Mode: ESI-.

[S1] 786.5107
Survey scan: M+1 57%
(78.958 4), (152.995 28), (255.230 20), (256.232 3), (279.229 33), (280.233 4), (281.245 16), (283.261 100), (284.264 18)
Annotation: Best ion formula, uncertain: C45H73NO8P-. Some main peaks are unassigned, so the spectrum may be mixed. Retention 12.3 min. CE 45.

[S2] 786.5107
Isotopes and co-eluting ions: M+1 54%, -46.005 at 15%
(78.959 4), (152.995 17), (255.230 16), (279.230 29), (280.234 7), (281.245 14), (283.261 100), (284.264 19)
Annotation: Best ion formula, uncertain: C45H73NO8P-. Some main peaks are unassigned, so the spectrum may be mixed. Retention 11.2 min. CE 45.

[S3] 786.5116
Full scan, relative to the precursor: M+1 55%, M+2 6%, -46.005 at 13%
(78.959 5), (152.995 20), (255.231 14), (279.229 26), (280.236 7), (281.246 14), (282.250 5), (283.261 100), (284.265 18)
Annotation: Best ion formula, uncertain: C45H73NO8P-. Some main peaks are unassigned, so the spectrum may be mixed. Retention 11.8 min. CE 45.

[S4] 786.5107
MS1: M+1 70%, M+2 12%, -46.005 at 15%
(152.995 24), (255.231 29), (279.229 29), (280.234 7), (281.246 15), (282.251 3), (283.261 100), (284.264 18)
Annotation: Best ion formula, uncertain: C45H73NO8P-. Some main peaks are unassigned, so the spectrum may be mixed. Retention 12.0 min. CE 45.

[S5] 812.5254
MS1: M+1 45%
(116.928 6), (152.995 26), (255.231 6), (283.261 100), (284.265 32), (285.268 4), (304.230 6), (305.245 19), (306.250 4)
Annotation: Best ion formula, uncertain: C45H76NNaO8P-. Another ion of the same compound would help confirm this. Some main peaks are unassigned, so the spectrum may be mixed. Retention 11.9 min. CE 45.

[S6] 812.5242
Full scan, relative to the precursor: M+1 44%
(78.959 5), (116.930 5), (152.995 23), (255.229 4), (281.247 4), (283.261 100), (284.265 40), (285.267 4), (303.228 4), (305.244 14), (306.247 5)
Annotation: Best ion formula, uncertain: C47H75NO8P-. This spectrum alone may not be enough to confirm it. Some main peaks are unassigned, so the spectrum may be mixed. Retention 11.7 min. CE 45.

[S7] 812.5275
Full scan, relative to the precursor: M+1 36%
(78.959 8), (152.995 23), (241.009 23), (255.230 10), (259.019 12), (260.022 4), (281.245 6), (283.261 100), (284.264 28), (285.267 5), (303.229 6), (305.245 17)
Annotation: Best ion formula, uncertain: C45H76NNaO8P-. Another ion of the same compound would help confirm this. Retention 11.0 min. CE 45.

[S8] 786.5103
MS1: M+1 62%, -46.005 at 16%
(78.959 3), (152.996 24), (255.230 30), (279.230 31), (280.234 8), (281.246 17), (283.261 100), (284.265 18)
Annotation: Best ion formula, uncertain: C45H73NO8P-. Some main peaks are unassigned, so the spectrum may be mixed. Retention 11.6 min. CE 45.

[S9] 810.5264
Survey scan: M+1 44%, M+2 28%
(78.959 15) = O3P-, (96.970 4) = H2O4P-, (152.995 20) = C3H6O5P-, (241.010 62), (242.013 3), (255.231 6), (259.020 45), (260.024 4), (283.261 100), (284.264 17), (303.231 4) = C20H31O2-, (305.245 10), (810.530 9) = C44H77NO10P- precursor
Annotation: Best ion formula, uncertain: C44H77NO10P-. Retention 10.8 min. CE 45.

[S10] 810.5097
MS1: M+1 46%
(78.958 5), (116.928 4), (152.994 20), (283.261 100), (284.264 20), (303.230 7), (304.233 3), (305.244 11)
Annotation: Best ion formula, uncertain: C45H74NNaO8P-. Another ion of the same compound would help confirm this. Some main peaks are unassigned, so the spectrum may be mixed. Retention 11.8 min. CE 45.

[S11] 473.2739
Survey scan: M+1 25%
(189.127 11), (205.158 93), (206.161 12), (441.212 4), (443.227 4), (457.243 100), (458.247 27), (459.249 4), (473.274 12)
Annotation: Formula: undetermined. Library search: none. Retention 11.1 min. CE 45.

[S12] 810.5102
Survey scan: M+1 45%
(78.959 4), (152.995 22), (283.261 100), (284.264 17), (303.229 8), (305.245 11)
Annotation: Best ion formula, uncertain: C45H74NNaO8P-. Another ion of the same compound would help confirm this. Some main peaks are unassigned, so the spectrum may be mixed. Retention 11.6 min. CE 45.

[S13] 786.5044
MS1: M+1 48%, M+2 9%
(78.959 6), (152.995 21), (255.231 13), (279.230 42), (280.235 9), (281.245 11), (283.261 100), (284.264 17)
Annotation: Best ion formula, uncertain: C45H73NO8P-. Some main peaks are unassigned, so the spectrum may be mixed. Retention 10.9 min. CE 45.

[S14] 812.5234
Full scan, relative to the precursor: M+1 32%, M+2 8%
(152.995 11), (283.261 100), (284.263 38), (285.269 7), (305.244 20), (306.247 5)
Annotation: Best ion formula, uncertain: C45H76NNaO8P-. Another ion of the same compound would help confirm this. Some main peaks are unassigned, so the spectrum may be mixed. Retention 11.8 min. CE 45.

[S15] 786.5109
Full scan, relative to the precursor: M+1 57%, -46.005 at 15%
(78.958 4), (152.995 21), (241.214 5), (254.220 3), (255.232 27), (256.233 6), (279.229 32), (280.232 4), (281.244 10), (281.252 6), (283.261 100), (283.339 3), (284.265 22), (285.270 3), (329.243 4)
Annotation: Best ion formula, uncertain: C45H73NO8P-. Some main peaks are unassigned, so the spectrum may be mixed. Retention 12.4 min. CE 45.

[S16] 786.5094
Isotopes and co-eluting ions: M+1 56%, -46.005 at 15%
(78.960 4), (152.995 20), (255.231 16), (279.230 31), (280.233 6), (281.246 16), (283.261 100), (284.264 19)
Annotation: Best ion formula, uncertain: C45H73NO8P-. Retention 11.1 min. CE 45.

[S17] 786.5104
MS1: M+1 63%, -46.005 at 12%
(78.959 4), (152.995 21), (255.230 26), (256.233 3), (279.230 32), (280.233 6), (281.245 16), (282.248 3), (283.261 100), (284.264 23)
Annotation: Best ion formula, uncertain: C45H73NO8P-. Some main peaks are unassigned, so the spectrum may be mixed. Retention 11.9 min. CE 45.

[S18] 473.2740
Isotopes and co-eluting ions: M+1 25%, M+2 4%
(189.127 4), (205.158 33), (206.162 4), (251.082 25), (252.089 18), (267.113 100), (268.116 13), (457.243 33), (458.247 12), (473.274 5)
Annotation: Formula: undetermined. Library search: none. Retention 11.4 min. CE 45.

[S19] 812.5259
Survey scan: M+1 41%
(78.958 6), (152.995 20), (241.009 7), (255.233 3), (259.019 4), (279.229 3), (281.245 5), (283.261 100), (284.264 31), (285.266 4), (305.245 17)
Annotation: Best ion formula, uncertain: C45H76NNaO8P-. Another ion of the same compound would help confirm this. Some main peaks are unassigned, so the spectrum may be mixed. Retention 11.2 min. CE 45.

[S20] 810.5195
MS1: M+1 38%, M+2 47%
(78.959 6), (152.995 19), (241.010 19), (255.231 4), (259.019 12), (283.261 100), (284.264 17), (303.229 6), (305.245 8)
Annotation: Best ion formula, uncertain: C44H77NO10P-. Some main peaks are unassigned, so the spectrum may be mixed. Retention 11.2 min. CE 45.

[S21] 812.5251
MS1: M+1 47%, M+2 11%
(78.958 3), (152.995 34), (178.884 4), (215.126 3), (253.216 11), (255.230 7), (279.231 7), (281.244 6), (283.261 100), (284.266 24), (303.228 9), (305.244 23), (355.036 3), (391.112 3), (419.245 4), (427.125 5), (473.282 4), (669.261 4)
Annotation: Best ion formula, uncertain: C45H76NNaO8P-. Another ion of the same compound would help confirm this. Some main peaks are unassigned, so the spectrum may be mixed. Retention 12.4 min. CE 45.

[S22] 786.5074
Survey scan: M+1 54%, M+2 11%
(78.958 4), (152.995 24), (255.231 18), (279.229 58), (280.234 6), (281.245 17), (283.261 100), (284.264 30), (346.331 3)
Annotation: Best ion formula, uncertain: C45H73NO8P-. Some main peaks are unassigned, so the spectrum may be mixed. Retention 12.5 min. CE 45.

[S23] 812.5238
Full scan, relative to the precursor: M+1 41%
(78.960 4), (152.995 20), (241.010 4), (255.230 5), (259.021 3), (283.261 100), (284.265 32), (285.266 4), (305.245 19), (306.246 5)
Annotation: Best ion formula, uncertain: C45H76NNaO8P-. Another ion of the same compound would help confirm this. Some main peaks are unassigned, so the spectrum may be mixed. Retention 11.4 min. CE 45.

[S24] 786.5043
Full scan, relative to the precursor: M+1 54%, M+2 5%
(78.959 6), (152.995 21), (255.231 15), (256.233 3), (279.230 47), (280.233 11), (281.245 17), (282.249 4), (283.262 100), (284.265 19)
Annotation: Best ion formula, uncertain: C45H73NO8P-. Retention 10.7 min. CE 45.

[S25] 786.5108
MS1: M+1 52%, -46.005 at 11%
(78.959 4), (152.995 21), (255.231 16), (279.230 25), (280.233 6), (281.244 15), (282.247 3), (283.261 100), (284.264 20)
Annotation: Best ion formula, uncertain: C45H73NO8P-. Some main peaks are unassigned, so the spectrum may be mixed. Retention 11.4 min. CE 45.

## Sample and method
Instrument: Waters SYNAPT G2-S
